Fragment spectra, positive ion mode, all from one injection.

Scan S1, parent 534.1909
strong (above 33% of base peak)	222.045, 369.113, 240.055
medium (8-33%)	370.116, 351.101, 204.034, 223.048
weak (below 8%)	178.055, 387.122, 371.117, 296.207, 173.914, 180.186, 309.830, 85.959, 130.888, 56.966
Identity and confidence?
Tentative formulas, best first: C25H32N3O8S+ (84% of fragment height). tR 4.1 min.

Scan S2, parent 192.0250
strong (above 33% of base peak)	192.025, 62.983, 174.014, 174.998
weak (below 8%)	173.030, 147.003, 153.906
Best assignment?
Neutral losses: NH3 to 174.998, H2O to 174.014, C5H7NO3 to 62.983. tR 1.2 min.

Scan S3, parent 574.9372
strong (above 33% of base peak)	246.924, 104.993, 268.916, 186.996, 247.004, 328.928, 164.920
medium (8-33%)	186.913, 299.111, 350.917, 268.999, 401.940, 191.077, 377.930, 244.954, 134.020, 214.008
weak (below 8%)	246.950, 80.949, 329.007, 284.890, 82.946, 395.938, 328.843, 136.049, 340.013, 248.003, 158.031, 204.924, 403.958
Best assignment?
Reads as inorganic or metal-containing ion. Confidence 0.80. tR 1.2 min.

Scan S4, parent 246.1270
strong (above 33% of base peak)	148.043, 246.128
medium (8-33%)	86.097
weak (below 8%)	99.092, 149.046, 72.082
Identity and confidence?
Tentative formulas, best first: C10H20N3O2S+ (76% of fragment height). If right, neutral C10H19N3O2S, [M+H]+. Under C10H20N3O2S+: fragments: 148.043 C5H10NO2S+, 99.092 C5H11N2+, 86.097 C5H12N+, 72.082 C4H10N+. tR 6.2 min.

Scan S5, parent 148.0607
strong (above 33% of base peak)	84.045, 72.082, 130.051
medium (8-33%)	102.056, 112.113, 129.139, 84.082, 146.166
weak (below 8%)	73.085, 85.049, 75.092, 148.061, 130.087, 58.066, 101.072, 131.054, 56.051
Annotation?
Likely glutamic acid, NC(CCC(=O)O)C(=O)O (C5H9NO4, [M+H]+). Likely class: Carboxylic acids and derivatives. Confidence 0.75. tR 1.6 min.
Peak formulas, by exact mass: 148.061 precursor; 130.051 C5H8NO3+ (H2O lost); 102.056 C4H8NO2+ (CH2O2 lost); 84.045 C4H6NO+ (CH2O2 + H2O lost)
Possible structures for C5H9NO4 [M+H]+ (probability): glutamic acid, NC(CCC(=O)O)C(=O)O (75%); 4-amino-4-formyloxybutanoic acid, NC(CCC(=O)O)OC=O (5%); 4,5-dihydroxypyrrolidine-2-carboxylic acid, O=C(O)C1CC(O)C(O)N1 (3%); not listed (17%)

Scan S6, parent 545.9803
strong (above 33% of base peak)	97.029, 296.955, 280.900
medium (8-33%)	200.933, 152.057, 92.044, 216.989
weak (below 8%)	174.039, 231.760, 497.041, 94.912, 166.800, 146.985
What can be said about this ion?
Likely Guanosine triphosphate, Nc1nc2c(ncn2C2OC(COP(=O)(O)OP(=O)(O)OP(=O)(O)O)C(O)C2O)c(=O)[nH]1 (C10H16N5O14P3, [M+Na]+). Likely class: Purine nucleotides. Confidence 0.71. tR 2.0 min.
Peak formulas, by exact mass: 280.900 C2N2NaO9P2+; 97.029 C5H5O2+
Possible structures for C10H16N5O14P3 [M+Na]+ (probability): Guanosine triphosphate, Nc1nc2c(ncn2C2OC(COP(=O)(O)OP(=O)(O)OP(=O)(O)O)C(O)C2O)c(=O)[nH]1 (71%); 8-hydroxy-ATP, Nc1ncnc2c1nc(O)n2C1OC(COP(=O)(O)OP(=O)(O)OP(=O)(O)O)C(O)C1O (6%); 2-hydroxy-ATP, Nc1nc(O)nc2c1ncn2C1OC(COP(=O)(O)OP(=O)(O)OP(=O)(O)O)C(O)C1O (5%); O=P(O)(O)OP(=O)(O)OP(=O)(O)OCC1OC(n2cnc3c(NO)ncnc32)C(O)C1O (4%); not listed (14%)

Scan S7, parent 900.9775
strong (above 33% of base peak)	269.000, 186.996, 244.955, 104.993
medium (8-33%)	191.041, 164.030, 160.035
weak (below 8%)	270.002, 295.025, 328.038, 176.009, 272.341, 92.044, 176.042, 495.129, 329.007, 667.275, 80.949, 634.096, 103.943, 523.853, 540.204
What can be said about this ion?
Likely salt cluster ion: C20H30O20ClNa12+. Confidence 0.88. tR 1.3 min.

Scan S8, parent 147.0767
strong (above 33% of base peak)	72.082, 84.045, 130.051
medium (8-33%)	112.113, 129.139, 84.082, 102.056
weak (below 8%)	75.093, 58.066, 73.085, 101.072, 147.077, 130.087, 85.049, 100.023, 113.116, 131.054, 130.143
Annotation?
Likely Glutamine, NC(=O)CCC(N)C(=O)O (C5H10N2O3, [M+H]+). Likely class: Carboxylic acids and derivatives. Confidence 0.85. tR 1.5 min.
Peak formulas, by exact mass: 147.077 precursor; 130.051 C5H8NO3+ (NH3 lost); 102.056 C4H8NO2+ (CH3NO lost); 101.072 C4H9N2O+ (CH2O2 lost); 84.045 C4H6NO+ (CH5NO2 lost); 75.093 C3H11N2+ (C2O3 lost); 72.082 C4H10N+ (CHNO3 lost); 58.066 C3H8N+ (C2H3NO3 lost)
Possible structures for C5H10N2O3 [M+H]+ (probability): Glutamine, NC(=O)CCC(N)C(=O)O (85%); not listed (15%)

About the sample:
Source: Homo sapiens
MS platform: Q Exactive
Material: cultured cells
Title: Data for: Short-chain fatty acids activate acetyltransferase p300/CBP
